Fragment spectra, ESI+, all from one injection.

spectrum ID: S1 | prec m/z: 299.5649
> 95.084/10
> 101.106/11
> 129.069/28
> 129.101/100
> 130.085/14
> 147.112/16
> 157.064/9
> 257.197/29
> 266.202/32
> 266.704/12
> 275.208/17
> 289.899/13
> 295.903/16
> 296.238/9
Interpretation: No confident match or formula. Eluted at 416 s.

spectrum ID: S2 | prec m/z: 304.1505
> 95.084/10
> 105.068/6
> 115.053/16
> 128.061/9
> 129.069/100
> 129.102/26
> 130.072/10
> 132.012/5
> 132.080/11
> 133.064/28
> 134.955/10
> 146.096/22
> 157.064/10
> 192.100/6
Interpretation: Formula candidates: C12H22N3O6+ (89% of fragment height). Eluted at 417 s.

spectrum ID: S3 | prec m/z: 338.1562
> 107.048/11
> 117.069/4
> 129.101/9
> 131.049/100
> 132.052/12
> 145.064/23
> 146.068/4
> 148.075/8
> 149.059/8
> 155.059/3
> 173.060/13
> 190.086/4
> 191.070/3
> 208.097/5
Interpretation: Best ion formula, uncertain: C17H24NO6+. Eluted at 399 s.
Assigned peaks: 208.097: C11H14NO3+; 173.060: C11H9O2+; 149.059: C9H9O2+; 148.075: C9H10NO+; 145.064: C10H9O+; 131.049: C9H7O+; 107.048: C7H7O+

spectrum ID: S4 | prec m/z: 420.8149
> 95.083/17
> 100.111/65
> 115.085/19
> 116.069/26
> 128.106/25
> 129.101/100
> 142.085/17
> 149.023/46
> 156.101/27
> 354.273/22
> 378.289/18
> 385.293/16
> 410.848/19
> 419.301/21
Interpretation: Small ions: 116.069 C5H10NO2+, 115.085 C5H11N2O+, 100.111 C6H14N+. Eluted at 405 s.

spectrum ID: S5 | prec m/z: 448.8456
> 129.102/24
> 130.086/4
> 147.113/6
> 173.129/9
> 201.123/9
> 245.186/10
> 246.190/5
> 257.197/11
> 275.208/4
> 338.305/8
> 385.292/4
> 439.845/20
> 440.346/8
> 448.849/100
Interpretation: Not annotated. Eluted at 417 s.

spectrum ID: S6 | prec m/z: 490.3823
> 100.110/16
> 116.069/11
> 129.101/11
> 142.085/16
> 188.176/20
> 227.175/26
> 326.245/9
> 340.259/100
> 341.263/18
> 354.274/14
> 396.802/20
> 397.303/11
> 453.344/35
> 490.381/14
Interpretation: Small ions: 116.069 C5H10NO2+, 100.110 C6H14N+. Eluted at 407 s.

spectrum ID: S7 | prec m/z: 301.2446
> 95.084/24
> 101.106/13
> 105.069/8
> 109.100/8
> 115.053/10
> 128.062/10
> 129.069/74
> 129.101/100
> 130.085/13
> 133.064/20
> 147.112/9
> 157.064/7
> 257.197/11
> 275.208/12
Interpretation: [M+H]+ of C16H32N2O3; best candidate, uncertain: Lys-C10:0, CCCCCCCCCC(=O)NC(CCCCN)C(=O)O. This scan alone may not settle the call. Eluted at 413 s.
Assigned peaks: 147.112: C6H15N2O2+; 133.064: C9H9O+; 130.085: C6H12NO2+; 129.069: C10H9+; 115.053: C9H7+; 109.100: C8H13+; 105.069: C8H9+; 101.106: C5H13N2+; 95.084: C7H11+
Candidates for C16H32N2O3 [M+H]+, with the chance of each: Lys-C10:0, CCCCCCCCCC(=O)NC(CCCCN)C(=O)O, p=60%; other, p=40%

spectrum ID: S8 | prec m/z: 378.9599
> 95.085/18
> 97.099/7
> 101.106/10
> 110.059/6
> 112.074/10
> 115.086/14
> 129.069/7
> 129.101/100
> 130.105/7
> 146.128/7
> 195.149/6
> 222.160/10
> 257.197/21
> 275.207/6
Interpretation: Small ions: 146.128 C6H16N3O+, 115.086 C5H11N2O+, 101.106 C5H13N2+, 97.099 C7H13+. Eluted at 414 s.

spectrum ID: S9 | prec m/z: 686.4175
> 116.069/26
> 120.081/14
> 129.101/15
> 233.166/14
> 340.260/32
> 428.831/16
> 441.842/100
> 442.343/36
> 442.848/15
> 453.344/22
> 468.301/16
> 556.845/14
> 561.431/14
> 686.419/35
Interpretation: Small ions: 116.069 C5H10NO2+. Eluted at 400 s.

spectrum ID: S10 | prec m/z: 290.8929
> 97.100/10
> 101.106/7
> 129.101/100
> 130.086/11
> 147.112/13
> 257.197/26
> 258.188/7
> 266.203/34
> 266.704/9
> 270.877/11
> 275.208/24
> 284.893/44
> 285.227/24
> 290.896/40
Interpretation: Not annotated. Eluted at 395 s.

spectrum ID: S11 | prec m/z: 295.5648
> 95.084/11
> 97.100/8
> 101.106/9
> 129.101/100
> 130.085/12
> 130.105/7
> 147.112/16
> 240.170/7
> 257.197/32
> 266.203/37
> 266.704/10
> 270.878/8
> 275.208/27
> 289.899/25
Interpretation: Unknown. Eluted at 415 s.

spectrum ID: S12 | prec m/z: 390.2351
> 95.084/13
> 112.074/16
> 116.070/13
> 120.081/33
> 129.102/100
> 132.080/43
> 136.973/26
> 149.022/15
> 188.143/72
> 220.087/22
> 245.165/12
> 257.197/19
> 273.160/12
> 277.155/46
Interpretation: Best ion formula, uncertain: C21H32N3O4+. This scan alone may not settle the call. Eluted at 419 s.
Assigned peaks: 273.160: C16H21N2O2+; 245.165: C15H21N2O+; 188.143: C13H18N+; 149.022: C8H5O3+; 132.080: C9H10N+; 120.081: C8H10N+; 116.070: C5H10NO2+; 112.074: C6H10NO+; 95.084: C7H11+

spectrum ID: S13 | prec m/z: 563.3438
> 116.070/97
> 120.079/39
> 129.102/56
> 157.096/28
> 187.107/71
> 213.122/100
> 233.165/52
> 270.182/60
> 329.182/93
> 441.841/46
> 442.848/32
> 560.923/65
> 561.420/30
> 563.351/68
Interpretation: Small ions: 116.070 C5H10NO2+. Eluted at 420 s.

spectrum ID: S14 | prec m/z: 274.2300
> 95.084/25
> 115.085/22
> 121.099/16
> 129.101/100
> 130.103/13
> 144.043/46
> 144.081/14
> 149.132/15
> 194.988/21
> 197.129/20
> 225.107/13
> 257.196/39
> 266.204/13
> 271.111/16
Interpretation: Unassigned. Eluted at 411 s.

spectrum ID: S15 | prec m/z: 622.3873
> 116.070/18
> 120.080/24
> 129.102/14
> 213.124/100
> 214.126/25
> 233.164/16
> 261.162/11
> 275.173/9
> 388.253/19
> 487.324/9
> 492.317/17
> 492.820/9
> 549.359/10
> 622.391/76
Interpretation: Small ions: 116.070 C5H10NO2+. Eluted at 411 s.

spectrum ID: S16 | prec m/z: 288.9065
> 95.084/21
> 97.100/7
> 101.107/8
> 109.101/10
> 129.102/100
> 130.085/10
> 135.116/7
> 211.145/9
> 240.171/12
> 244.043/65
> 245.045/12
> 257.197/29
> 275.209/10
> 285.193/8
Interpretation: Unknown. Eluted at 412 s.

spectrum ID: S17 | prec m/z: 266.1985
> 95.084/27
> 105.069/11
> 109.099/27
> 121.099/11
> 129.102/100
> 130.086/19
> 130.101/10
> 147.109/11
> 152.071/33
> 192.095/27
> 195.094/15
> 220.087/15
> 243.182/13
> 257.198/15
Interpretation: Unknown. Eluted at 405 s.

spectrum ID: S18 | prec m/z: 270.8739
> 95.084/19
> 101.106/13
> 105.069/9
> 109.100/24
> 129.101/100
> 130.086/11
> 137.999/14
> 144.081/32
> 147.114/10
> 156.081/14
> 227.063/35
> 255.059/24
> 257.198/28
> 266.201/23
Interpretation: Not annotated. Eluted at 399 s.

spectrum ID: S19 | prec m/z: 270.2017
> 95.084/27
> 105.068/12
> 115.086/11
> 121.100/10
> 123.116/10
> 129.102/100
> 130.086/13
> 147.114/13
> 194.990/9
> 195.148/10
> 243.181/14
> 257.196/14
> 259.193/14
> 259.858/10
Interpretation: Unknown. Eluted at 404 s.

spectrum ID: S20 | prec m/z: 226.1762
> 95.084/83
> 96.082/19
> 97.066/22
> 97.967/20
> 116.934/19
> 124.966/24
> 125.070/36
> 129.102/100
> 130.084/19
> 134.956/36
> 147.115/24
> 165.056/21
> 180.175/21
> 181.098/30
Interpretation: No annotation. Eluted at 421 s.

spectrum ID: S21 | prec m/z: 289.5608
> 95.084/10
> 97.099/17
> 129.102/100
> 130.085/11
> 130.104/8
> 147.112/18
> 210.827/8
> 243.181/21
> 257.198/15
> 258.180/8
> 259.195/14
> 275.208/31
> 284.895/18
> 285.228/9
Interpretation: Unassigned. Eluted at 418 s.

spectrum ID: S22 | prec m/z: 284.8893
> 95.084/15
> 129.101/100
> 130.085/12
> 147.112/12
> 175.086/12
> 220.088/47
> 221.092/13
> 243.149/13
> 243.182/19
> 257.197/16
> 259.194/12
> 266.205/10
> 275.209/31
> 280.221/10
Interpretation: Not annotated. Eluted at 397 s.

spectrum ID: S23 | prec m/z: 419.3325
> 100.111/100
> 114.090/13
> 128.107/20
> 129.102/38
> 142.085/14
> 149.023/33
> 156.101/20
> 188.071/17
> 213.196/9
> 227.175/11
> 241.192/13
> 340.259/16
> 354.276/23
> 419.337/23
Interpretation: Small ions: 100.111 C6H14N+. Eluted at 398 s.

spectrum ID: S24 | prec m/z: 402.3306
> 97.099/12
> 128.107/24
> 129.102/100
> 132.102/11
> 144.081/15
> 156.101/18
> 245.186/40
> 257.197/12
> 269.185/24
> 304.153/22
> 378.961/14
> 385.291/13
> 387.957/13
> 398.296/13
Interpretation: Small ions: 97.099 C7H13+. Eluted at 413 s.

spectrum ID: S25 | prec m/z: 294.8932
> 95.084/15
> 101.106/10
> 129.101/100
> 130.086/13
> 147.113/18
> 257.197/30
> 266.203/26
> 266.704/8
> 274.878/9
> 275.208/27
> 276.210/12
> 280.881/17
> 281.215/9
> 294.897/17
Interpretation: Unassigned. Eluted at 401 s.

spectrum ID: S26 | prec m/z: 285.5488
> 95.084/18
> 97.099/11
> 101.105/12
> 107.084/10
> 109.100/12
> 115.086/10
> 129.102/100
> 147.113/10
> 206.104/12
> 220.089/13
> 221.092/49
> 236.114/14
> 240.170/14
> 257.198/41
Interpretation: No confident match or formula. Eluted at 419 s.

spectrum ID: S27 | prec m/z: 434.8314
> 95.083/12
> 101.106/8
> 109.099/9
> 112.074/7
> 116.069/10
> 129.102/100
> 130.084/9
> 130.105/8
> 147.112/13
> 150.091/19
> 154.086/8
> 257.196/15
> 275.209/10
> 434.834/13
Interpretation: Small ions: 116.069 C5H10NO2+, 101.106 C5H13N2+. Eluted at 408 s.

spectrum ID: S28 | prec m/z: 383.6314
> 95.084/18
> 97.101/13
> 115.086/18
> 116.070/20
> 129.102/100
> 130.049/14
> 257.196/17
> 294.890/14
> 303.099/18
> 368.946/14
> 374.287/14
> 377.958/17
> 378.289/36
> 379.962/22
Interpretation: Small ions: 116.070 C5H10NO2+, 115.086 C5H11N2O+, 97.101 C7H13+. Eluted at 407 s.

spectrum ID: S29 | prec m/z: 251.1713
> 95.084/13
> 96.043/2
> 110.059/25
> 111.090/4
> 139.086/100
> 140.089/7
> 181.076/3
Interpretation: Formula candidates: C14H23N2O2+ (77% of fragment height). Eluted at 410 s.

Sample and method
Organism: Photorhabdus or Xenorhabdus
Acquired on: impact
Preparation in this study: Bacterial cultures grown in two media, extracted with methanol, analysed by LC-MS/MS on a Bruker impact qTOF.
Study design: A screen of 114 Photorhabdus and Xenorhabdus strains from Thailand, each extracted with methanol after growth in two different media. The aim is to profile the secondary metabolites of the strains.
Material: bacterial culture extract
Method: Bruker impact qTOF LC-MS/MS
Extract: methanol
Study: PhotoXeno Thai screen
